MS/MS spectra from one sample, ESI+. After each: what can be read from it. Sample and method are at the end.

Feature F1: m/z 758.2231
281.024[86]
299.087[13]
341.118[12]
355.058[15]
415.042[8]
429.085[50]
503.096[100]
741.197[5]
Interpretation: Reads as siloxane background ion. A better scan would help confirm this. tR 1364 s.

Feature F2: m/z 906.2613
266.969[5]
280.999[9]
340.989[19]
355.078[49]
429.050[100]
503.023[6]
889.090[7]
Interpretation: Reads as siloxane background ion. A better scan would help confirm this. tR 1448 s.

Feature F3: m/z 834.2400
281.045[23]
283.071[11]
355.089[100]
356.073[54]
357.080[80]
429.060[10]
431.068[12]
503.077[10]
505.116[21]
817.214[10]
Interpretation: Reads as siloxane background ion. A better scan would help confirm this. tR 1405 s.

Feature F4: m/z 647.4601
147.117[1] C11H15+
189.165[1] C14H21+
291.116[1] C16H20O3P+
347.178[4]
385.230[1]
403.241[1] C24H36O3P+
441.293[12]
442.297[1]
591.399[3] C38H56O3P+ loss of C4H8
647.461[100] C42H64O3P+ precursor
Interpretation: Tentatively Irgafos 168, CC(C)(C)c1ccc(OP(Oc2ccc(C(C)(C)C)cc2C(C)(C)C)Oc2ccc(C(C)(C)C)cc2C(C)(C)C)c(C(C)(C)C)c1 (C42H63O3P, [M+H]+). Class: Benzene and substituted derivatives. tR 1470 s.
Structure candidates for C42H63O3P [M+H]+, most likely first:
  61% Irgafos 168, CC(C)(C)c1ccc(OP(Oc2ccc(C(C)(C)C)cc2C(C)(C)C)Oc2ccc(C(C)(C)C)cc2C(C)(C)C)c(C(C)(C)C)c1
  7% tris(3,5-ditert-butylphenyl) phosphite, CC(C)(C)c1cc(OP(Oc2cc(C(C)(C)C)cc(C(C)(C)C)c2)Oc2cc(C(C)(C)C)cc(C(C)(C)C)c2)cc(C(C)(C)C)c1
  32% none of these

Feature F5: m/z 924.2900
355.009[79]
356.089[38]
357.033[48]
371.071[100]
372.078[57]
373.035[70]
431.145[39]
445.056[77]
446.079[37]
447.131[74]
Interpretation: Reads as siloxane background ion. A better scan would help confirm this. tR 1335 s.

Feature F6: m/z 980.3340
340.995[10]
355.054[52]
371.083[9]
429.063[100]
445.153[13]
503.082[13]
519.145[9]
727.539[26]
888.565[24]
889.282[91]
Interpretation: Reads as siloxane background ion. A better scan would help confirm this. tR 1336 s.

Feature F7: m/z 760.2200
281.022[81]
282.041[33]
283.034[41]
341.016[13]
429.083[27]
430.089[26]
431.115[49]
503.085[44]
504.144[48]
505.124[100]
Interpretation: Reads as siloxane background ion. A better scan would help confirm this. tR 1364 s.

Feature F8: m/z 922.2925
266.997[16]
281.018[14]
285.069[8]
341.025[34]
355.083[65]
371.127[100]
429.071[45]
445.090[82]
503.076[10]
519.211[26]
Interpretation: Reads as siloxane background ion. A better scan would help confirm this. tR 1334 s.

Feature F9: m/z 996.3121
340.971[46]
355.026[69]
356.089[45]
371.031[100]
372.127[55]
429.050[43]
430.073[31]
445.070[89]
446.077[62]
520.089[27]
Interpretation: Reads as siloxane background ion. A better scan would help confirm this. tR 1375 s.

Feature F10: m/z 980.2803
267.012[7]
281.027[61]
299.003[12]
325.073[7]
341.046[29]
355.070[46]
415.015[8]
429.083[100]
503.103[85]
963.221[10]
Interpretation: Reads as siloxane background ion. A better scan would help confirm this. tR 1480 s.

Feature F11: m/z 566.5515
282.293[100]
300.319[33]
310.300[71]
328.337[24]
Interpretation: Tentative composition C36H72NO3+. Much of the strong signal is not assigned to this ion. tR 1401 s.

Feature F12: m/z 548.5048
107.049[100] C7H7O+
149.060[56] C9H9O2+
163.112[11] C11H15O+
205.126[7]
264.268[6]
297.006[6]
309.965[6]
435.528[6]
444.143[6]
460.952[10]
Interpretation: [M+NH4]+ of C35H62O3; probably Irganox 1076, CCCCCCCCCCCCCCCCCCOC(=O)CCc1cc(C(C)(C)C)c(O)c(C(C)(C)C)c1 or a near isomer. A better scan would help confirm this. tR 1402 s.
Structure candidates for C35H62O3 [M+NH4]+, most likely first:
  78% Irganox 1076, CCCCCCCCCCCCCCCCCCOC(=O)CCc1cc(C(C)(C)C)c(O)c(C(C)(C)C)c1
  22% none of these

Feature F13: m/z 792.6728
252.269[12] C17H34N+
264.269[100] C18H34N+
282.280[11] C18H36NO+
614.626[4] C42H80NO+
Interpretation: Likely the lipid HexCer 42:2;O2 (C48H91NO8, [M+H-H2O]+). tR 1400 s.

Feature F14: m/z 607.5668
95.086[31] C7H11+
97.101[17] C7H13+
109.101[24] C8H13+
111.117[10] C8H15+
123.117[15] C9H15+
137.133[8] C10H17+
151.149[3] C11H19+
249.259[4] C18H33+
267.269[16] C18H35O+
607.568[100] C39H75O4+ precursor
Interpretation: Composition C39H75O4+; not identified further. tR 1494 s.

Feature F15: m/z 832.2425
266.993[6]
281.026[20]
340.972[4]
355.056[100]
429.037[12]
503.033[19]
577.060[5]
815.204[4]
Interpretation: Reads as siloxane background ion. A better scan would help confirm this. tR 1404 s.

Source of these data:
Species: Homo sapiens
MS platform: LTQ Velos ETD
Sample metadata: clinical group: reference population, no known metabolic disease; material: cerebrospinal fluid; method: LC-MS/MS lipidomics, positive mode
Title: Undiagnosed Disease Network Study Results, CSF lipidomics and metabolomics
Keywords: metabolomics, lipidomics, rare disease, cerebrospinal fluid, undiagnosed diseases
